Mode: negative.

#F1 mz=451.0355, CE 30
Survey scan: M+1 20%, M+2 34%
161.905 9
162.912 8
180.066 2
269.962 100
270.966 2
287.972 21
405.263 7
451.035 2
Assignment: Reads as inorganic or metal-containing ion. tR 1.0 min.

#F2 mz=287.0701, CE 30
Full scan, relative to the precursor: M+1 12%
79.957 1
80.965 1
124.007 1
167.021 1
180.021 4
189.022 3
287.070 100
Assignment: Candidate ion formulas, none certain: C11H15N2O5S- (score 0.87, explains 88%); C14H12ClN4O- (score 0.13, explains 52%). If right, neutral C11H16N2O5S, [M-H]-. If C11H15N2O5S-: main product ions: 189.022 C7H9O4S-, 124.007 C2H6NO3S-, 80.965 HO3S-. tR 1.0 min.

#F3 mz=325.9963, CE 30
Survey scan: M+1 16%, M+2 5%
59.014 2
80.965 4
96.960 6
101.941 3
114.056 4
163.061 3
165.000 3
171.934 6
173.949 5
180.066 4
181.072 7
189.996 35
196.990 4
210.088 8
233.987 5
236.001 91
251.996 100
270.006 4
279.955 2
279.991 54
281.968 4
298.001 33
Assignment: Likely iron adduct ion: FeC11H12NO7-. tR 1.0 min.

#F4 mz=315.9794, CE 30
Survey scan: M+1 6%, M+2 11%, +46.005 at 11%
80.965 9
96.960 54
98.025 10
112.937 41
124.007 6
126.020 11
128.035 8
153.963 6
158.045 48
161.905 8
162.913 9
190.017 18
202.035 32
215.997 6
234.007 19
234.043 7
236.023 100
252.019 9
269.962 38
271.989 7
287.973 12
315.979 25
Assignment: Candidate ion formulas, none certain: C7H10NO9S2- (score 0.33, explains 75%). Mass differences fit SO3 to 236.023. tR 1.0 min.

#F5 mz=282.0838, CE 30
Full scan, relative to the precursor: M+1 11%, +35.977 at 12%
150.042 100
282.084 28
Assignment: Tentatively Guanosine, Nc1nc2c(ncn2C2OC(CO)C(O)C2O)c(=O)[nH]1 (C10H13N5O5, [M-H]-). Likely class: Purine nucleosides. tR 1.0 min.
Chance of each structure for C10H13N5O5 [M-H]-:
- 65% Guanosine, Nc1nc2c(ncn2C2OC(CO)C(O)C2O)c(=O)[nH]1
- 6% Crotonoside, Nc1nc(O)nc2c1ncn2C1OC(CO)C(O)C1O
- 29% not listed
Annotated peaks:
- m/z 282.084 C10H12N5O5- (precursor)
- m/z 150.042 C5H4N5O-

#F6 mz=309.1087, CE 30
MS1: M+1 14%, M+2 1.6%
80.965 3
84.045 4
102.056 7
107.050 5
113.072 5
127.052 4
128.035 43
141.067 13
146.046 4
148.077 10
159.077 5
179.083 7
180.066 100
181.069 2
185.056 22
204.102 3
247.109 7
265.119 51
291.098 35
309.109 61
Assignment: Likely tyrosylglutamic acid, NC(Cc1ccc(O)cc1)C(=O)NC(CCC(=O)O)C(=O)O or a close isomer (C14H18N2O6, [M-H]-). Likely class: Carboxylic acids and derivatives. tR 1.0 min.
Chance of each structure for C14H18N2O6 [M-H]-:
- 74% tyrosylglutamic acid, NC(Cc1ccc(O)cc1)C(=O)NC(CCC(=O)O)C(=O)O
- 26% not listed
Annotated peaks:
- m/z 309.109 C14H17N2O6- (precursor)
- m/z 291.098 C14H15N2O5- (loss of H2O)
- m/z 265.119 C13H17N2O4- (loss of CO2)
- m/z 247.109 C13H15N2O3- (loss of CH2O3)
- m/z 185.056 C7H9N2O4-
- m/z 180.066 C9H10NO3-
- m/z 179.083 C9H11N2O2-
- m/z 159.077 C6H11N2O3-
- m/z 148.077 C9H10NO-
- m/z 146.046 C5H8NO4-
- m/z 141.067 C6H9N2O2-
- m/z 128.035 C5H6NO3-
- m/z 113.072 C5H9N2O-
- m/z 107.050 C7H7O-
- m/z 102.056 C4H8NO2-
- m/z 84.045 C4H6NO-

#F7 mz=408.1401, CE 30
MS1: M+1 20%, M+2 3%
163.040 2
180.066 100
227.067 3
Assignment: Tentative composition C18H22N3O8-. tR 1.0 min.
Annotated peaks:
- m/z 180.066 C9H10NO3-

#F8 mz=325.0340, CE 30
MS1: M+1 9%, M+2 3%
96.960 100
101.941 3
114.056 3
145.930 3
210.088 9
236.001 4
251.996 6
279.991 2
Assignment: Tentative composition C9H13N2O9S-. tR 1.0 min.
Chance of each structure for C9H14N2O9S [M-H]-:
- 12% O=C1CCN(C2OC(COS(=O)(=O)O)C(O)C2O)C(=O)N1 (in silico)
- 88% not listed
Annotated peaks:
- m/z 96.960 HO4S-

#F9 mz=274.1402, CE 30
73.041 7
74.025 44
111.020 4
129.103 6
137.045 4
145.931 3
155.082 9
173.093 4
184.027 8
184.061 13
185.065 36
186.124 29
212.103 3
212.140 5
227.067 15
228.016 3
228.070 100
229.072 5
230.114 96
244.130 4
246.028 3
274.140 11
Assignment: Ion formula C11H20N3O5-; adduct and structure open. The spectrum may be mixed. tR 1.1 min.
Annotated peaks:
- m/z 274.140 C11H20N3O5- (precursor)
- m/z 244.130 C10H18N3O4- (loss of CH2O)
- m/z 230.114 C9H16N3O4- (loss of C2H4O)
- m/z 212.140 C10H18N3O2- (loss of CH2O3)
- m/z 186.124 C8H16N3O2- (loss of C3H4O3)
- m/z 184.061 C8H10NO4- (loss of C3H10N2O)
- m/z 173.093 C7H13N2O3-
- m/z 155.082 C7H11N2O2-
- m/z 129.103 C6H13N2O-
- m/z 111.020 C4H3N2O2-
- m/z 74.025 C2H4NO2-
- m/z 73.041 C2H5N2O-

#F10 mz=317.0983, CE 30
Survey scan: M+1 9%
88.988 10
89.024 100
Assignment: Tentative composition C12H17N2O8-. tR 1.1 min.
Annotated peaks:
- m/z 89.024 C3H5O3-
- m/z 88.988 C2HO4-

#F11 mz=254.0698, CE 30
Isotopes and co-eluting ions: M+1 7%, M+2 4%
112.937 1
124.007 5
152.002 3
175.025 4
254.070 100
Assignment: Likely CC(C)(CO)C(O)C(=O)NCCS(=O)(=O)O (C8H17NO6S, [M-H]-). tR 1.1 min.
Chance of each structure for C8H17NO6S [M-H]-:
- 77% CC(C)(CO)C(O)C(=O)NCCS(=O)(=O)O
- 23% not listed
Annotated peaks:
- m/z 254.070 C8H16NO6S- (precursor)
- m/z 175.025 C6H7O6- (loss of C2H9NS)
- m/z 152.002 C3H6NO4S-
- m/z 124.007 C2H6NO3S- taurine

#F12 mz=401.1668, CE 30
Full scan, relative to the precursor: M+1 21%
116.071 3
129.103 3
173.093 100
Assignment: Candidate ion formulas, none certain: C16H25N4O8- (score 0.68, explains 84%). If right, neutral C16H26N4O8, [M-H]-. tR 1.1 min.

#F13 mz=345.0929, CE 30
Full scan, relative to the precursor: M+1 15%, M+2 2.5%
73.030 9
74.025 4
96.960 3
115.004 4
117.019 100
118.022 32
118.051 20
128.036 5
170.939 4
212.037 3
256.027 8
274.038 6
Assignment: Unknown. tR 1.1 min.

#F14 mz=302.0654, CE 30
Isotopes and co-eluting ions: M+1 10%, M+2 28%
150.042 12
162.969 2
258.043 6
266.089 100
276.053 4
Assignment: Tentatively 2'-Deoxyguanosine, N=c1nc(O)c2ncn(C3CC(O)C(CO)O3)c2[nH]1 (C10H13N5O4, [M+Cl]-). Likely class: Purine nucleosides. tR 1.1 min.
Chance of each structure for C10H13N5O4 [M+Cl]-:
- 64% 2'-Deoxyguanosine, N=c1nc(O)c2ncn(C3CC(O)C(CO)O3)c2[nH]1
- 36% not listed
Annotated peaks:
- m/z 266.089 C10H12N5O4- (loss of HCl)
- m/z 150.042 C5H4N5O-

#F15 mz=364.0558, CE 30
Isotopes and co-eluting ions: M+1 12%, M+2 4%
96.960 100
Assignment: Reads as inorganic or metal-containing ion. This scan alone may not settle the call. tR 1.1 min.

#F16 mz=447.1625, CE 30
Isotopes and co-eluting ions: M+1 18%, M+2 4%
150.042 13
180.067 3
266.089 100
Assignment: Unknown. tR 1.1 min.

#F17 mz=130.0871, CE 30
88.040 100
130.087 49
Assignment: Ion C6H12NO2-, likely [M-H]- of C6H13NO2; structure open. This scan alone may not settle the call. The spectrum may be mixed. tR 1.1 min.
Annotated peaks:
- m/z 130.087 C6H12NO2- (precursor)
- m/z 88.040 C3H6NO2- (loss of C3H6)

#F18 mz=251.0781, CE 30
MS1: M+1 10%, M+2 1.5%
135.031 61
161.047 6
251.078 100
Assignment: Likely Deoxyinosine, O=c1[nH]cnc2c1ncn2C1CC(O)C(CO)O1 (C10H12N4O4, [M-H]-). Likely class: Purine nucleosides. tR 1.1 min.
Chance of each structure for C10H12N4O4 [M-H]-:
- 75% Deoxyinosine, O=c1[nH]cnc2c1ncn2C1CC(O)C(CO)O1
- 25% not listed
Annotated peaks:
- m/z 251.078 C10H11N4O4- (precursor)
- m/z 161.047 C7H5N4O- (loss of C3H6O3)
- m/z 135.031 C5H3N4O-

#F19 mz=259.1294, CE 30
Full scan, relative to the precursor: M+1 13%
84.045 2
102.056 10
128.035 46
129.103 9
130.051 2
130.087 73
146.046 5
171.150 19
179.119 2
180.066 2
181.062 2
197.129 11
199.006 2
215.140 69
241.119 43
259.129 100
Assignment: [M-H]- of C11H20N2O5; a weak lead is Leu-Glu, CC(C)CC(N)C(=O)NC(CCC(=O)O)C(=O)O or something close to it. Likely class: Carboxylic acids and derivatives. tR 1.1 min.
Chance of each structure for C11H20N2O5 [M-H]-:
- 10% Leu-Glu, CC(C)CC(N)C(=O)NC(CCC(=O)O)C(=O)O
- 7% Isoleucylglutamate, CCC(C)C(N)C(=O)NC(CCC(=O)O)C(=O)O
- 83% not listed
Annotated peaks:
- m/z 259.129 C11H19N2O5- (precursor)
- m/z 241.119 C11H17N2O4- (loss of H2O)
- m/z 215.140 C10H19N2O3- (loss of CO2)
- m/z 197.129 C10H17N2O2- (loss of CH2O3)
- m/z 171.150 C9H19N2O- (loss of C2O4)
- m/z 146.046 C5H8NO4-
- m/z 130.087 C6H12NO2-
- m/z 129.103 C6H13N2O-
- m/z 128.035 C5H6NO3-
- m/z 102.056 C4H8NO2-

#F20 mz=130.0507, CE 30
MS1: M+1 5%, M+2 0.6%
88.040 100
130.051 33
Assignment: Ion C5H8NO3-, likely [M-H]- of C5H9NO3; structure open. This scan alone may not settle the call. tR 1.1 min.
Chance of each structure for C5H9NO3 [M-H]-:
- 37% N-acetylalanine, CC(=O)NC(C)C(=O)O
- 10% 2-(1-hydroxyethenylamino)propanoic acid, C=C(O)NC(C)C(=O)O
- 9% N-Acetyl-beta-alanine, CC(=O)NCCC(=O)O
- 44% not listed
Annotated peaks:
- m/z 130.051 C5H8NO3- (precursor)
- m/z 88.040 C3H6NO2- (loss of C2H2O)

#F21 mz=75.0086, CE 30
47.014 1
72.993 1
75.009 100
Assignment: Tentative composition C2H3O3-. Possibly formed in the source. tR 1.1 min.

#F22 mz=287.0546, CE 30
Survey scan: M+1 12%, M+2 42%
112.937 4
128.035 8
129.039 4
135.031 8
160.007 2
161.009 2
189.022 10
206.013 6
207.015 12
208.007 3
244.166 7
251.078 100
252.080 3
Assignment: Likely Deoxyinosine, O=c1[nH]cnc2c1ncn2C1CC(O)C(CO)O1 (C10H12N4O4, [M+Cl]-). Likely class: Purine nucleosides. tR 1.1 min.
Chance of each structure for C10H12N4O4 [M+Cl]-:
- 86% Deoxyinosine, O=c1[nH]cnc2c1ncn2C1CC(O)C(CO)O1
- 4% 1-[4-hydroxy-5-(hydroxymethyl)oxolan-2-yl]-7H-purin-6-one, O=c1c2[nH]cnc2ncn1C1CC(O)C(CO)O1
- 10% not listed
Annotated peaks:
- m/z 251.078 C10H11N4O4- (loss of HCl)
- m/z 206.013 C9H5ClN3O- (loss of CH7NO3)
- m/z 135.031 C5H3N4O-
- m/z 128.035 C5H6NO3-

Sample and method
Species: Mus musculus
Acquired on: Thermo Orbitrap Exploris 120
Extract: 80% methanol-water
Strain: C57BL/6J
Treatment: saline control (gavage)
Time: 8 weeks
Dose: 0 mg/kg
Material: ileal contents
Title: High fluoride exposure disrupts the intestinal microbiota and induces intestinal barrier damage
